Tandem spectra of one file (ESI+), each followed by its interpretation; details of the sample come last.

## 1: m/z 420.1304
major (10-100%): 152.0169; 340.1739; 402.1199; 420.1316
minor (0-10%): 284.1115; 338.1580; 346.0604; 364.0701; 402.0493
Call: Likely formula C21H25NO4S2 ([M+H]+, ion C21H26NO4S2+). It comes off at 23.4 min.
Peaks: 420.1316 C21H26NO4S2+ precursor; 402.1199 C21H24NO3S2+ (H2O lost); 340.1739 C21H26NOS+ (SO3 lost); 338.1580 C21H24NOS+ (H2O3S lost); 152.0169 C7H6NOS+

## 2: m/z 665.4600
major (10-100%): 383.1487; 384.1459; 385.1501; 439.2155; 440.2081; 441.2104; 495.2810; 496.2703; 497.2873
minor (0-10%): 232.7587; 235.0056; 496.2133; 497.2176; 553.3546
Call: Ion formula probably C42H64O4P+. The selected precursor is its M+2 isotope peak. It comes off at 22.9 min.

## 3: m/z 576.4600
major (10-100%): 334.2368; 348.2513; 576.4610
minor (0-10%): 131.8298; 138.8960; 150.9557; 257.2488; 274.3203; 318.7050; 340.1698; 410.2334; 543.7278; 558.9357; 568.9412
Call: [M+Na]+ of C33H63NO5; probably NAGly 15:0/16:0, CCCCCCCCCCCCCCC(=O)OC(CCCCCCCC)CCCCCCC(=O)NCC(=O)O or a near isomer. Class: Carboxylic acids and derivatives. This scan alone may not settle the call. It comes off at 24.3 min.
Structure candidates for C33H63NO5 [M+Na]+, most likely first: Topostin B-553, CCCCCCCCCCCCCC(CC(=O)NCC(=O)O)OC(=O)CCCCCCCCCCCC(C)C 26%; NAGly 15:0/16:0, CCCCCCCCCCCCCCC(=O)OC(CCCCCCCC)CCCCCCC(=O)NCC(=O)O 24%; CC(C)CCCCCCCCCCCC(=O)OC(CCCCCCCCCCC(C)C)CC(=O)NCC(=O)O 7%; CC(C)CCCCCCCCCCCC(CC(=O)NCC(=O)O)OC(=O)CCCCCCCCCCC(C)C 5%; something else 38%
Peaks: 576.4610 C33H63NNaO5+ precursor; 348.2513 C19H35NNaO3+

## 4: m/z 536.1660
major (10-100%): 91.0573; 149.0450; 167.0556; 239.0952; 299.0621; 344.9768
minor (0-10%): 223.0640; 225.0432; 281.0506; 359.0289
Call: Reads as siloxane background ion. It comes off at 24.1 min.

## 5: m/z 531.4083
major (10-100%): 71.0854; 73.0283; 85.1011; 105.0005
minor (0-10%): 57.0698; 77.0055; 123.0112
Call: [M+H]+ of C30H58O5S; probably CCCCCCCCCCCCOC(=O)CCSCCC(=O)OCCCCCCC(O)CCCCC or a near isomer. Class: Carboxylic acids and derivatives. It comes off at 23.2 min.
Structure candidates for C30H58O5S [M+H]+, most likely first: Didodecyl 3,3'-sulphinylbispropionate, CCCCCCCCCCCCOC(=O)CC[S+]([O-])CCC(=O)OCCCCCCCCCCCC 30%; CCCCCCCCCCCCOC(=O)CCSCCC(=O)OCCCCCCC(O)CCCCC 5%; CCCCCCCCCCCCOC(=O)CCSCC(O)C(=O)OCCCCCCCCCCCC 4%; CC(C)CCCCCCCCCOC(=O)CC[S+]([O-])CCC(=O)OCCCCCCCCCC(C)C (in silico) 3%; CCCCCCCCCCCCOC(=O)CCSCCC(=O)OCCCCCCCCCCCCO (in silico) 3%; something else 55%
Peaks: 123.0112 C3H7O3S+; 105.0005 C3H5O2S+; 85.1011 C6H13+; 77.0055 C2H5OS+; 73.0283 C3H5O2+; 71.0854 C5H11+; 57.0698 C4H9+

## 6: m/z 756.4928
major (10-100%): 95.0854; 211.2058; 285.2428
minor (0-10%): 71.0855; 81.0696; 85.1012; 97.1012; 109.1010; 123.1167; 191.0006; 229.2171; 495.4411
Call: Likely the lipid SQDG 28:0 (C37H70O12S, [M+NH4]+). It comes off at 24.6 min.
Peaks: 495.4411 C31H59O4+; 285.2428 C17H33O3+; 229.2171 C14H29O2+; 211.2058 C14H27O+; 191.0006 C6H7O5S+; 123.1167 C9H15+; 109.1010 C8H13+; 97.1012 C7H13+; 95.0854 C7H11+; 85.1012 C6H13+; 81.0696 C6H9+; 71.0855 C5H11+

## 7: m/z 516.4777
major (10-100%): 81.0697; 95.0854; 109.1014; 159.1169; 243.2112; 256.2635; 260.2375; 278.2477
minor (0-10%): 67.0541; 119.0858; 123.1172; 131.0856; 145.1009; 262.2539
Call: Likely the lipid Cer 34:3;O2 (C34H63NO3, [M+H-H2O]+). It comes off at 23.5 min.
Peaks: 278.2477 C18H32NO+; 262.2539 C18H32N+; 260.2375 C18H30N+; 256.2635 C16H34NO+; 243.2112 C18H27+; 159.1169 C12H15+; 145.1009 C11H13+; 131.0856 C10H11+; 123.1172 C9H15+; 119.0858 C9H11+; 109.1014 C8H13+; 95.0854 C7H11+; 81.0697 C6H9+; 67.0541 C5H7+

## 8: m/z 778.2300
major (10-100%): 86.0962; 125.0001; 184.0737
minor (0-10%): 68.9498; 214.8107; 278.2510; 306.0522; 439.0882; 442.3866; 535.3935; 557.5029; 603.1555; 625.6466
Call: Reads as siloxane background ion. This scan alone may not settle the call. It comes off at 22.9 min.

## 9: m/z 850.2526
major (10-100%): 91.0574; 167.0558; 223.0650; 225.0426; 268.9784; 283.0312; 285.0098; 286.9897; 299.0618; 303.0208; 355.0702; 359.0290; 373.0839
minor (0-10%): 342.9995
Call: Reads as siloxane background ion. It comes off at 23.6 min.

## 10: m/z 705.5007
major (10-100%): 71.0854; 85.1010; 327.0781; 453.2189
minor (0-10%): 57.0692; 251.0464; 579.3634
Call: Ion formula probably C45H70O4P+. It comes off at 24.2 min.
Structure candidates for C45H69O4P [M+H]+, most likely first: tris(2-nonylphenyl) phosphate, CCCCCCCCCc1ccccc1OP(=O)(Oc1ccccc1CCCCCCCCC)Oc1ccccc1CCCCCCCCC 9%; tris[2-(7-methyloctyl)phenyl] phosphate, CC(C)CCCCCCc1ccccc1OP(=O)(Oc1ccccc1CCCCCCC(C)C)Oc1ccccc1CCCCCCC(C)C 7%; tris(4-nonylphenyl) phosphate, CCCCCCCCCc1ccc(OP(=O)(Oc2ccc(CCCCCCCCC)cc2)Oc2ccc(CCCCCCCCC)cc2)cc1 7%; CCCCCCC(C)(C)c1ccc(OP(=O)(Oc2ccc(C(C)(C)CCCCCC)cc2)Oc2ccc(C(C)(C)CCCCCC)cc2)cc1 (in silico) 4%; something else 73%
Peaks: 453.2189 C27H34O4P+; 327.0781 C18H16O4P+; 251.0464 C12H12O4P+; 85.1010 C6H13+; 71.0854 C5H11+; 57.0692 C4H9+

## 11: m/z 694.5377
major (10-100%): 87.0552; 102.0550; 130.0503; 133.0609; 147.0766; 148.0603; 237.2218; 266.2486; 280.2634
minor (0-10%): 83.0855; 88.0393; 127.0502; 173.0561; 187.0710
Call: By mass alone: 147.0766 C5H11N2O3+, 130.0503 C5H8NO3+, 127.0502 C5H7N2O2+, 102.0550 C4H8NO2+, 88.0393 C3H6NO2+, 87.0552 C3H7N2O+. It comes off at 23.3 min.

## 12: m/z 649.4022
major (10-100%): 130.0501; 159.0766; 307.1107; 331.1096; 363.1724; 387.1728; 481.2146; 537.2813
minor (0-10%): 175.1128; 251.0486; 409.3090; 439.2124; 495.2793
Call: By mass alone: 159.0766 C6H11N2O3+, 130.0501 C5H8NO3+. It comes off at 23.4 min.

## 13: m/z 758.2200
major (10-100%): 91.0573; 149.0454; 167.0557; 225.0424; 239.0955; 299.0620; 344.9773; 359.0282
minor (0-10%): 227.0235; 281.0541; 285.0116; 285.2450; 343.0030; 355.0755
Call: Reads as siloxane background ion. It comes off at 24.1 min.

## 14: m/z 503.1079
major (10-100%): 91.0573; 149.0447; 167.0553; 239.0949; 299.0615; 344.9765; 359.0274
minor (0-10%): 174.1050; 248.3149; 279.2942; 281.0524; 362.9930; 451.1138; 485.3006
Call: Reads as siloxane background ion. It comes off at 24.1 min.

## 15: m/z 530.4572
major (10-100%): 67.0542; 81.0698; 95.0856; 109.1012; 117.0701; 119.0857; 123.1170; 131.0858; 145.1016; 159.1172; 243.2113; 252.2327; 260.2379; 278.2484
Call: Likely formula C34H59NO3 ([M+H]+, ion C34H60NO3+). It comes off at 23.0 min.
Peaks: 278.2484 C18H32NO+; 260.2379 C18H30N+; 252.2327 C16H30NO+; 243.2113 C18H27+; 159.1172 C12H15+; 145.1016 C11H13+; 131.0858 C10H11+; 123.1170 C9H15+; 119.0857 C9H11+; 117.0701 C9H9+; 109.1012 C8H13+; 95.0856 C7H11+; 81.0698 C6H9+; 67.0542 C5H7+

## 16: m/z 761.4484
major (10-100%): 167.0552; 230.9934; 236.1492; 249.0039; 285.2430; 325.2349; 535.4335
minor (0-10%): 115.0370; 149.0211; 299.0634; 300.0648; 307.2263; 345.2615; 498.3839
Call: Tentatively the lipid SQDG 28:0 (C37H70O12S, [M+Na]+). It comes off at 24.1 min.
Peaks: 535.4335 C31H60NaO5+; 345.2615 C23H37S+; 325.2349 C17H34NaO4+; 307.2263 C19H31O3+; 285.2430 C17H33O3+; 167.0552 C5H11O6+; 149.0211 C6H6NaO3+; 115.0370 C3H8NaO3+

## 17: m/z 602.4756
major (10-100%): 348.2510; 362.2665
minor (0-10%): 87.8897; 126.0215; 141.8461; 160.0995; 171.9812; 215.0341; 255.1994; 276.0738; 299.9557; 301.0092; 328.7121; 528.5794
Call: Ion formula probably C35H65NNaO5+. It comes off at 24.6 min.
Structure candidates for C35H65NO5 [M+Na]+, most likely first: COC(=O)CNC(=O)CC(CCCCCCCCCCCC(C)C)OC(=O)CCC=CCCCCCCCC(C)C 35%; something else 65%
Peaks: 362.2665 C20H37NNaO3+; 348.2510 C19H35NNaO3+

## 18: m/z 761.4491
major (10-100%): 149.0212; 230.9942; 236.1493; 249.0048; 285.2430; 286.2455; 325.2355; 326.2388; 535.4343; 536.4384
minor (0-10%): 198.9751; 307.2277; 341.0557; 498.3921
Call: Tentatively the lipid SQDG 28:0 (C37H70O12S, [M+Na]+). It comes off at 24.8 min.
Peaks: 325.2355 C17H34NaO4+; 307.2277 C19H31O3+; 285.2430 C17H33O3+; 249.0048 C6H10NaO7S+; 230.9942 C6H8NaO6S+; 149.0212 C6H6NaO3+

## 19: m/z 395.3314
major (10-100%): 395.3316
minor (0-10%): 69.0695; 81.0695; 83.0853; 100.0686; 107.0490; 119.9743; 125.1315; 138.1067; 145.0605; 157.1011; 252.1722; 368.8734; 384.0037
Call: Ion formula probably C28H43O+. The call may need more than this one scan. It comes off at 23.8 min.

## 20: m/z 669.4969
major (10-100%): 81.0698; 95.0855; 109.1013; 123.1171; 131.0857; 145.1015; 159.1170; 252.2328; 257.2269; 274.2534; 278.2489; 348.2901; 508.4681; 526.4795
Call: By mass alone: 159.1170 C12H15+, 145.1015 C11H13+, 131.0857 C10H11+, 123.1171 C9H15+, 109.1013 C8H13+, 95.0855 C7H11+, 81.0698 C6H9+. It comes off at 24.9 min.

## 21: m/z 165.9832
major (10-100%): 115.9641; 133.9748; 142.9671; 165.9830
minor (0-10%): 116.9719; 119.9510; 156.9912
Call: Reads as inorganic or metal-containing ion. It comes off at 24.9 min.

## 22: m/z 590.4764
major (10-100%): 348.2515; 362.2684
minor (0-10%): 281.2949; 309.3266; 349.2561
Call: Tentatively CC(C)CCCCCCCCCCCC(=O)OC(CCCCCCCCCCCC(C)C)CC(=O)NCC(=O)O or a related isomer (C34H65NO5, [M+Na]+). Class: Carboxylic acids and derivatives. Another ion of the same compound would help confirm this. It comes off at 24.8 min.
Peaks: 348.2515 C19H35NNaO3+

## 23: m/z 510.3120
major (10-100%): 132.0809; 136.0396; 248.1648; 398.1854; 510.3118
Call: [M+H]+ of C33H39N3O2, probably Cyasorb, CCCCCCCCOc1ccc(-c2nc(-c3ccc(C)cc3C)nc(-c3ccc(C)cc3C)n2)c(O)c1. It comes off at 24.6 min.
Structure candidates for C33H39N3O2 [M+H]+, most likely first: Cyasorb, CCCCCCCCOc1ccc(-c2nc(-c3ccc(C)cc3C)nc(-c3ccc(C)cc3C)n2)c(O)c1 82%; CCCCC(CC)COc1ccc(-c2nc(-c3ccc(C)cc3C)nc(-c3ccc(C)cc3C)n2)c(O)c1 3%; something else 15%
Peaks: 510.3118 C33H40N3O2+ precursor; 398.1854 C25H24N3O2+ (C8H16 lost); 248.1648 C15H22NO2+; 136.0396 C7H6NO2+; 132.0809 C9H10N+

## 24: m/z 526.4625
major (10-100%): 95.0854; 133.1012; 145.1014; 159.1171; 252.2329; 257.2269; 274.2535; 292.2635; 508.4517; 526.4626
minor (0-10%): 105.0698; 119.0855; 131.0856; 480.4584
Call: Tentatively the lipid Cer 35:5;O2 (C35H61NO3, [M+H-H2O]+). It comes off at 22.8 min.
Peaks: 526.4626 C35H60NO2+ precursor; 508.4517 C35H58NO+ (H2O lost); 292.2635 C19H34NO+; 274.2535 C19H32N+; 257.2269 C19H29+; 252.2329 C16H30NO+; 159.1171 C12H15+; 145.1014 C11H13+; 133.1012 C10H13+; 131.0856 C10H11+; 119.0855 C9H11+; 105.0698 C8H9+; 95.0854 C7H11+

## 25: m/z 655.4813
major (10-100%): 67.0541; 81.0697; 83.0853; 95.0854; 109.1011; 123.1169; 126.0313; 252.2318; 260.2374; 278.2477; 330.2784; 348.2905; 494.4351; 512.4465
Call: By mass alone: 123.1169 C9H15+, 109.1011 C8H13+, 95.0854 C7H11+, 83.0853 C6H11+, 81.0697 C6H9+, 67.0541 C5H7+. Candidate ion formulas, none certain: C36H68N2O6P+, score 0.16. It comes off at 24.9 min.

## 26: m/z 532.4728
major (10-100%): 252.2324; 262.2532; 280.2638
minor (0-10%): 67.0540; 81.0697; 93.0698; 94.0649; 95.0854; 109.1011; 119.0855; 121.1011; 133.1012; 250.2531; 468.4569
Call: Tentatively the lipid Cer 34:4;O2 (C34H61NO3, [M+H]+). It comes off at 23.0 min.
Peaks: 468.4569 C33H58N+ (CH2O2 + H2O lost); 280.2638 C18H34NO+; 262.2532 C18H32N+; 252.2324 C16H30NO+; 250.2531 C17H32N+; 133.1012 C10H13+; 121.1011 C9H13+; 119.0855 C9H11+; 109.1011 C8H13+; 95.0854 C7H11+; 94.0649 C6H8N+; 93.0698 C7H9+; 81.0697 C6H9+; 67.0540 C5H7+

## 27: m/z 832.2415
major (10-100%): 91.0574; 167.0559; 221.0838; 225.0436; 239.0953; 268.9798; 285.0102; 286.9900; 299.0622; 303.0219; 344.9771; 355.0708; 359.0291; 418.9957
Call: Reads as siloxane background ion. It comes off at 24.3 min.

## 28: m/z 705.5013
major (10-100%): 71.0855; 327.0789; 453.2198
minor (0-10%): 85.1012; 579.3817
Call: Ion formula probably C45H70O4P+. Class: Organic phosphoric acids and derivatives. It comes off at 23.7 min.
Structure candidates for C45H69O4P [M+H]+, most likely first: tris(2-nonylphenyl) phosphate, CCCCCCCCCc1ccccc1OP(=O)(Oc1ccccc1CCCCCCCCC)Oc1ccccc1CCCCCCCCC 9%; tris[2-(7-methyloctyl)phenyl] phosphate, CC(C)CCCCCCc1ccccc1OP(=O)(Oc1ccccc1CCCCCCC(C)C)Oc1ccccc1CCCCCCC(C)C 7%; tris(4-nonylphenyl) phosphate, CCCCCCCCCc1ccc(OP(=O)(Oc2ccc(CCCCCCCCC)cc2)Oc2ccc(CCCCCCCCC)cc2)cc1 7%; CCCCCCC(C)(C)c1ccc(OP(=O)(Oc2ccc(C(C)(C)CCCCCC)cc2)Oc2ccc(C(C)(C)CCCCCC)cc2)cc1 (in silico) 4%; something else 73%
Peaks: 453.2198 C27H34O4P+; 327.0789 C18H16O4P+; 85.1012 C6H13+; 71.0855 C5H11+

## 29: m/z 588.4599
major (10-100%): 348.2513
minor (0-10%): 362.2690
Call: Ion formula probably C34H63NNaO5+. This scan alone may not settle the call. It comes off at 24.2 min.
Structure candidates for C34H63NO5 [M+Na]+, most likely first: CC(C)CCCCCCCC=CCCC(=O)OC(CCCCCCCCCCCC(C)C)CC(=O)NCC(=O)O 33%; something else 67%
Peaks: 362.2690 C22H36NO3+; 348.2513 C19H35NNaO3+

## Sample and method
Source given for the study: environmental samples
Acquired on: Q Exactive
Preparation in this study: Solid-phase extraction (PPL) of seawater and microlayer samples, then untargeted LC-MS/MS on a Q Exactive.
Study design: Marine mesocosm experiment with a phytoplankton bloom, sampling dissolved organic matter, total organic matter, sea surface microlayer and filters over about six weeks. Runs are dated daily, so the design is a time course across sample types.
Extract: solid-phase extraction (PPL)
Setting: seaspray mesocosm
Material: total organic matter
Dataset: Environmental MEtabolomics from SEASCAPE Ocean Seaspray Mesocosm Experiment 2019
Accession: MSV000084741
